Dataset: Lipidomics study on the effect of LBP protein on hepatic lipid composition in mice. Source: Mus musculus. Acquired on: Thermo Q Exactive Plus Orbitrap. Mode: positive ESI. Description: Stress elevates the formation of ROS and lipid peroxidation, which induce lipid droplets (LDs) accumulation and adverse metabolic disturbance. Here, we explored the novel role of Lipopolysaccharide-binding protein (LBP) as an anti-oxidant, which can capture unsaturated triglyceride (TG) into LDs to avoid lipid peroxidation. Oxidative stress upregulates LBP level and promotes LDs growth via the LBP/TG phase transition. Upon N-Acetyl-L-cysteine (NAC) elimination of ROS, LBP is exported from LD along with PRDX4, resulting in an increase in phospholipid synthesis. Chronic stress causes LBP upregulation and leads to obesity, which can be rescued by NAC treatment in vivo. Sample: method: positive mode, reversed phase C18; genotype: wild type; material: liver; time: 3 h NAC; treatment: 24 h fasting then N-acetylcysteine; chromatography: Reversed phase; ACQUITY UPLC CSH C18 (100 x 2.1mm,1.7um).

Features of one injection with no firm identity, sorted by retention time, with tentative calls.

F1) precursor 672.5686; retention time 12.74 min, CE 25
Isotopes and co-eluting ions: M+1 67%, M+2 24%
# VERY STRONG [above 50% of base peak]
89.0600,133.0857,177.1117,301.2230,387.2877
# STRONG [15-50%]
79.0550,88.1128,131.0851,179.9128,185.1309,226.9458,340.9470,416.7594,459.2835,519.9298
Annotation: The ion is C41H79KNO3+. Another ion of the same compound would help confirm this.

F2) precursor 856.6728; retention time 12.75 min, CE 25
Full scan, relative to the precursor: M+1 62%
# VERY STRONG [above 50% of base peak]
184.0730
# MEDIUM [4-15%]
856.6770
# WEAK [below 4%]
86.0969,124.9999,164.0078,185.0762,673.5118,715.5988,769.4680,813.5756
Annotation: Tentative composition C49H95NO8P+.
Peaks: 184.0730 = C5H15NO4P+; 856.6770 = C49H95NO8P+ (precursor)

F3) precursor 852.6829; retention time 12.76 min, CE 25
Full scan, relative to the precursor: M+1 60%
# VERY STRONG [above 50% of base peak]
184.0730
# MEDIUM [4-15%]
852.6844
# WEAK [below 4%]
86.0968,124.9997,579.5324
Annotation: C50H95NO7P+; most likely C50H94NO7P as [M+H]+. No structure assigned.
Peaks: 184.0730 = C5H15NO4P+; 852.6844 = C50H95NO7P+ (precursor)

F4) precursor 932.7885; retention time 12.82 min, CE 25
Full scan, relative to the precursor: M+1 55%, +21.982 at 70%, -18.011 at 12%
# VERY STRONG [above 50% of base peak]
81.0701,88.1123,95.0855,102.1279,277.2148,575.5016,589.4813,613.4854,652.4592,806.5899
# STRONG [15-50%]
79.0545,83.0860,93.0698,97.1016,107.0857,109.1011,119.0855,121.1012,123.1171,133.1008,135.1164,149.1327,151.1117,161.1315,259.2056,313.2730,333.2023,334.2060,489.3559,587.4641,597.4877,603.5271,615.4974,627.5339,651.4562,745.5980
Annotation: Tentative composition C57H106NO8+. The call may need more than this one scan.
Peaks: 79.0545 = C6H7+; 81.0701 = C6H9+; 83.0860 = C6H11+; 93.0698 = C7H9+; 95.0855 = C7H11+; 97.1016 = C7H13+; 107.0857 = C8H11+; 109.1011 = C8H13+; 119.0855 = C9H11+; 121.1012 = C9H13+; 123.1171 = C9H15+; 133.1008 = C10H13+; 135.1164 = C10H15+; 149.1327 = C11H17+; 151.1117 = C10H15O+; 259.2056 = C18H27O+; 313.2730 = C19H37O3+; 589.4813 = C37H65O5+; 615.4974 = C39H67O5+; 627.5339 = C41H71O4+; 745.5980 = C46H81O7+

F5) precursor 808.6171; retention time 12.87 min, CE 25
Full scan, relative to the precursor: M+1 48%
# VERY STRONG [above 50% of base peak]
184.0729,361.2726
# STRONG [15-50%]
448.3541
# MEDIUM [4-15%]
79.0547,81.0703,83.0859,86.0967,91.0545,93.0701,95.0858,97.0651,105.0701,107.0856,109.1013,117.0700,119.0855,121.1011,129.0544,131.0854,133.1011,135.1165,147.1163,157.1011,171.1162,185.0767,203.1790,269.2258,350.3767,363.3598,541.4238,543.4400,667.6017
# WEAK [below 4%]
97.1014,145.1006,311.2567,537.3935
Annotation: The ion is C47H87NO7P+. Likely class: Glycerophospholipids.
Peaks: 79.0547 = C6H7+; 81.0703 = C6H9+; 83.0859 = C6H11+; 86.0967 = C5H12N+; 91.0545 = C7H7+; 93.0701 = C7H9+; 95.0858 = C7H11+; 97.0651 = C6H9O+; 105.0701 = C8H9+; 107.0856 = C8H11+; 109.1013 = C8H13+; 117.0700 = C9H9+; 119.0855 = C9H11+; 121.1011 = C9H13+; 129.0544 = C6H9O3+; 131.0854 = C10H11+; 133.1011 = C10H13+; 135.1165 = C10H15+; 147.1163 = C11H15+; 157.1011 = C12H13+; 171.1162 = C13H15+; 184.0729 = C5H15NO4P+; 203.1790 = C15H23+; 269.2258 = C20H29+; 448.3541 = C24H51NO4P+; 543.4400 = C35H59O4+; 667.6017 = C45H79O3+

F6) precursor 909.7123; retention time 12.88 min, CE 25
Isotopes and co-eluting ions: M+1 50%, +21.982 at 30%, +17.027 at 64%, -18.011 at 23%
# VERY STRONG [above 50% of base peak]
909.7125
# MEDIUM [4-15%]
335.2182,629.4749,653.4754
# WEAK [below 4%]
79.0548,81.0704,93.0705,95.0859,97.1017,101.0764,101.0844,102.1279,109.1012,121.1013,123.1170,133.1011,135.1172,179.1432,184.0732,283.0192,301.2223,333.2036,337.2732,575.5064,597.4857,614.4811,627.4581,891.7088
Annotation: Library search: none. No formula scored well. Low-mass fragments fit 135.1172 C10H15+, 133.1011 C10H13+, 123.1170 C9H15+, 121.1013 C9H13+, 109.1012 C8H13+, 102.1279 C6H16N+, 97.1017 C7H13+, 95.0859 C7H11+, 93.0705 C7H9+, 81.0704 C6H9+.

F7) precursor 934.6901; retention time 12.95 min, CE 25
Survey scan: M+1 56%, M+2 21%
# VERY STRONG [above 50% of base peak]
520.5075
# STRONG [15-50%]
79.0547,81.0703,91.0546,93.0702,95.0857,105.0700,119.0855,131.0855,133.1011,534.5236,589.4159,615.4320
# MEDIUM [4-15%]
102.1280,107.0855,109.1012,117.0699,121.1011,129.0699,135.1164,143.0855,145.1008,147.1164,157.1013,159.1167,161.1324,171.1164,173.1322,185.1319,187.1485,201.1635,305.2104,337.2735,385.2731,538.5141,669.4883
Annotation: Tentative composition C61H92NO6+.
Peaks: 79.0547 = C6H7+; 81.0703 = C6H9+; 91.0546 = C7H7+; 93.0702 = C7H9+; 95.0857 = C7H11+; 105.0700 = C8H9+; 107.0855 = C8H11+; 109.1012 = C8H13+; 117.0699 = C9H9+; 119.0855 = C9H11+; 121.1011 = C9H13+; 129.0699 = C10H9+; 131.0855 = C10H11+; 133.1011 = C10H13+; 135.1164 = C10H15+; 143.0855 = C11H11+; 145.1008 = C11H13+; 147.1164 = C11H15+; 157.1013 = C12H13+; 159.1167 = C12H15+; 161.1324 = C12H17+; 171.1164 = C13H15+; 173.1322 = C13H17+; 185.1319 = C14H17+; 187.1485 = C14H19+; 201.1635 = C15H21+; 305.2104 = C19H29O3+; 337.2735 = C21H37O3+; 385.2731 = C25H37O3+; 520.5075 = C34H66NO2+; 534.5236 = C35H68NO2+; 589.4159 = C38H55NO4+•; 615.4320 = C40H57NO4+•; 669.4883 = C45H65O4+

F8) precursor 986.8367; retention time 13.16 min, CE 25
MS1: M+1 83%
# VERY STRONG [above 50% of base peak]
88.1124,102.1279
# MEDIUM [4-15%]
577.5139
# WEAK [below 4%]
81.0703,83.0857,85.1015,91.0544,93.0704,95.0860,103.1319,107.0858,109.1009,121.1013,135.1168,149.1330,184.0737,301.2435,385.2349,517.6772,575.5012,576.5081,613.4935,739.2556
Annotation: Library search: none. No formula scored well. Low-mass fragments fit 102.1279 C6H16N+, 88.1124 C5H14N+.

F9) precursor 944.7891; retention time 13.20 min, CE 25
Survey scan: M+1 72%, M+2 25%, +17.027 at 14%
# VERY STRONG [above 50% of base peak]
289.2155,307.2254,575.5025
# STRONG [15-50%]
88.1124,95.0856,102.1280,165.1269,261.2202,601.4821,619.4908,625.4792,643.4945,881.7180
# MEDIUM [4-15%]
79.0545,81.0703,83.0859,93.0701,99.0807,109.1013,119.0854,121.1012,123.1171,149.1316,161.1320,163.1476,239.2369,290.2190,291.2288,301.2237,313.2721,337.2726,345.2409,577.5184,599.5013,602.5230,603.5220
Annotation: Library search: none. No formula scored well. Low-mass fragments fit 123.1171 C9H15+, 121.1012 C9H13+, 119.0854 C9H11+, 109.1013 C8H13+, 102.1280 C6H16N+, 99.0807 C6H11O+, 95.0856 C7H11+, 93.0701 C7H9+, 88.1124 C5H14N+, 83.0859 C6H11+, 81.0703 C6H9+.

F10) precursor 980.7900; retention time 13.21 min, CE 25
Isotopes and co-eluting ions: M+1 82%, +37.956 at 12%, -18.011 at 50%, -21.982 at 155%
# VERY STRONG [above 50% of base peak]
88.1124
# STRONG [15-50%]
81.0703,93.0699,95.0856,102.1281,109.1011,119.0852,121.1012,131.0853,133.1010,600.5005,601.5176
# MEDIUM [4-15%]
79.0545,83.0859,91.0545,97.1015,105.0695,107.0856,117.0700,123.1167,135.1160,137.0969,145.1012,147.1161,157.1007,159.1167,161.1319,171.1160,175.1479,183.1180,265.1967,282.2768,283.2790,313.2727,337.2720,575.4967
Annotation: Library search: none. No formula scored well. Low-mass fragments fit 159.1167 C12H15+, 145.1012 C11H13+, 137.0969 C9H13O+, 133.1010 C10H13+, 131.0853 C10H11+, 123.1167 C9H15+, 121.1012 C9H13+, 119.0852 C9H11+, 117.0700 C9H9+, 109.1011 C8H13+, 107.0856 C8H11+, 105.0695 C8H9+, 102.1281 C6H16N+, 97.1015 C7H13+, 95.0856 C7H11+, 93.0699 C7H9+, 91.0545 C7H7+, 88.1124 C5H14N+, 83.0859 C6H11+, 81.0703 C6H9+, 79.0545 C6H7+.

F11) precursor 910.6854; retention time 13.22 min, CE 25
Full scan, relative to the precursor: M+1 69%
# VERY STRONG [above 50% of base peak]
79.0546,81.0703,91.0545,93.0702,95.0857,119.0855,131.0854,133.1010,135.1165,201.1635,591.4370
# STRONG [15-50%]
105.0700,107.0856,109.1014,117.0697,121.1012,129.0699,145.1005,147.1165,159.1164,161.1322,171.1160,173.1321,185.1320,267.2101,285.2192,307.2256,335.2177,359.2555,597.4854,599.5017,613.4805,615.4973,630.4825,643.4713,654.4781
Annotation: The ion is C59H92NO6+.
Peaks: 79.0546 = C6H7+; 81.0703 = C6H9+; 91.0545 = C7H7+; 93.0702 = C7H9+; 95.0857 = C7H11+; 105.0700 = C8H9+; 107.0856 = C8H11+; 109.1014 = C8H13+; 117.0697 = C9H9+; 119.0855 = C9H11+; 121.1012 = C9H13+; 129.0699 = C10H9+; 131.0854 = C10H11+; 133.1010 = C10H13+; 135.1165 = C10H15+; 145.1005 = C11H13+; 147.1165 = C11H15+; 159.1164 = C12H15+; 161.1322 = C12H17+; 173.1321 = C13H17+; 185.1320 = C14H17+; 201.1635 = C15H21+; 267.2101 = C20H27+; 615.4973 = C39H67O5+; 630.4825 = C46H62O+•; 643.4713 = C43H63O4+

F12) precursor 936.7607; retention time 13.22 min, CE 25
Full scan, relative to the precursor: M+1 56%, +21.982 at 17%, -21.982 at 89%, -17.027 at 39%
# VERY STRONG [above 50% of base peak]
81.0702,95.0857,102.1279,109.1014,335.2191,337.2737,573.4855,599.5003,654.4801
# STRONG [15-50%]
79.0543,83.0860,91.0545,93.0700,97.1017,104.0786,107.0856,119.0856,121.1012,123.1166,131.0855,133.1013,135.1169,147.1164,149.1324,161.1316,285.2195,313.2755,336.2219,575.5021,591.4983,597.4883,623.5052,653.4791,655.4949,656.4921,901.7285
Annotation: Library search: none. No formula scored well. Losses from the precursor: H2O + NH3 to 901.7285. Low-mass fragments fit 149.1324 C11H17+, 147.1164 C11H15+, 135.1169 C10H15+, 133.1013 C10H13+, 131.0855 C10H11+, 123.1166 C9H15+, 121.1012 C9H13+, 119.0856 C9H11+, 109.1014 C8H13+, 107.0856 C8H11+, 102.1279 C6H16N+, 97.1017 C7H13+, 95.0857 C7H11+, 93.0700 C7H9+, 91.0545 C7H7+, 83.0860 C6H11+, 81.0702 C6H9+, 79.0543 C6H7+. Possible markers: 91.0545 (benzyl or tropylium).

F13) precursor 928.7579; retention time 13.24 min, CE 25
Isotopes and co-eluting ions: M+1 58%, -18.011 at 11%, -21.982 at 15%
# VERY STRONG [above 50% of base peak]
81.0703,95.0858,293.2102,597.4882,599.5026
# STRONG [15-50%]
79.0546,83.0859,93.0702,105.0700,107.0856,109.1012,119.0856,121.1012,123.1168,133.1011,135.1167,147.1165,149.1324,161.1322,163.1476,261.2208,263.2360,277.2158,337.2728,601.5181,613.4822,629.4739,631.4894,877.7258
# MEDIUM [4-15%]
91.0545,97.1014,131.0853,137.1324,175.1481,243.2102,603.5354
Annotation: Tentative composition C57H102NO8+.
Peaks: 79.0546 = C6H7+; 81.0703 = C6H9+; 83.0859 = C6H11+; 91.0545 = C7H7+; 93.0702 = C7H9+; 95.0858 = C7H11+; 97.1014 = C7H13+; 105.0700 = C8H9+; 107.0856 = C8H11+; 109.1012 = C8H13+; 119.0856 = C9H11+; 121.1012 = C9H13+; 123.1168 = C9H15+; 131.0853 = C10H11+; 133.1011 = C10H13+; 135.1167 = C10H15+; 137.1324 = C10H17+; 147.1165 = C11H15+; 149.1324 = C11H17+; 161.1322 = C12H17+; 163.1476 = C12H19+; 175.1481 = C13H19+; 243.2102 = C18H27+; 261.2208 = C18H29O+; 277.2158 = C18H29O2+; 597.4882 = C39H65O4+; 599.5026 = C39H67O4+; 601.5181 = C39H69O4+; 603.5354 = C39H71O4+; 613.4822 = C39H65O5+

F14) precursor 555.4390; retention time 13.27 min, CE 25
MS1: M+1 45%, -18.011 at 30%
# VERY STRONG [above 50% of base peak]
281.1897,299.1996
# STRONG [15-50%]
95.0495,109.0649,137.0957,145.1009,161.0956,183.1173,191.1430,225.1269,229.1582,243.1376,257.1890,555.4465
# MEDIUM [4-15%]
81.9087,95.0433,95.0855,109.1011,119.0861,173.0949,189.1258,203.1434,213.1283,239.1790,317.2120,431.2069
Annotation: The ion is C36H59O4+.
Peaks: 95.0495 = C6H7O+; 95.0855 = C7H11+; 109.0649 = C7H9O+; 109.1011 = C8H13+; 119.0861 = C9H11+; 137.0957 = C9H13O+; 145.1009 = C11H13+; 161.0956 = C11H13O+; 183.1173 = C14H15+; 191.1430 = C13H19O+; 203.1434 = C14H19O+; 213.1283 = C15H17O+; 225.1269 = C16H17O+; 229.1582 = C16H21O+; 239.1790 = C18H23+; 243.1376 = C16H19O2+; 281.1897 = C20H25O+; 317.2120 = C20H29O3+; 555.4465 = C36H59O4+ (precursor)

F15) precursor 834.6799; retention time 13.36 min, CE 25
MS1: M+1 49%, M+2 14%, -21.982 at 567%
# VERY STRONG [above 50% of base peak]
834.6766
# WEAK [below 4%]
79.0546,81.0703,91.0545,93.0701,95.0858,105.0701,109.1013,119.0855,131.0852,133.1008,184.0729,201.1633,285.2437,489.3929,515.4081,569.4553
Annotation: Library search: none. No formula scored well. Low-mass fragments fit 133.1008 C10H13+, 131.0852 C10H11+, 119.0855 C9H11+, 109.1013 C8H13+, 105.0701 C8H9+, 95.0858 C7H11+, 93.0701 C7H9+, 91.0545 C7H7+, 81.0703 C6H9+, 79.0546 C6H7+. Possible markers: 91.0545 (benzyl or tropylium).

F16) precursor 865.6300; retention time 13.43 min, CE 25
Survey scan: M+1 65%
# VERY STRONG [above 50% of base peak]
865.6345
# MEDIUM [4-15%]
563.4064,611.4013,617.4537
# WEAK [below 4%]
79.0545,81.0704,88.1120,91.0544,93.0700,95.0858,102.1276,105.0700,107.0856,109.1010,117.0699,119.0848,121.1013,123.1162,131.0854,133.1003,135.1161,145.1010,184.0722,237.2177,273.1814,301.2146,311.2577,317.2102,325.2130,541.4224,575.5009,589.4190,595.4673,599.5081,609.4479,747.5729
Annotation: Tentative composition C55H86NaO6+.
Peaks: 79.0545 = C6H7+; 81.0704 = C6H9+; 91.0544 = C7H7+; 93.0700 = C7H9+; 95.0858 = C7H11+; 105.0700 = C8H9+; 107.0856 = C8H11+; 109.1010 = C8H13+; 117.0699 = C9H9+; 119.0848 = C9H11+; 121.1013 = C9H13+; 123.1162 = C9H15+; 131.0854 = C10H11+; 145.1010 = C11H13+; 301.2146 = C18H30NaO2+; 317.2102 = C18H30NaO3+; 325.2130 = C20H30NaO2+; 541.4224 = C33H58NaO4+; 563.4064 = C35H56NaO4+; 575.5009 = C35H68NaO4+; 609.4479 = C37H62NaO5+; 617.4537 = C39H62NaO4+; 865.6345 = C55H86NaO6+ (precursor)
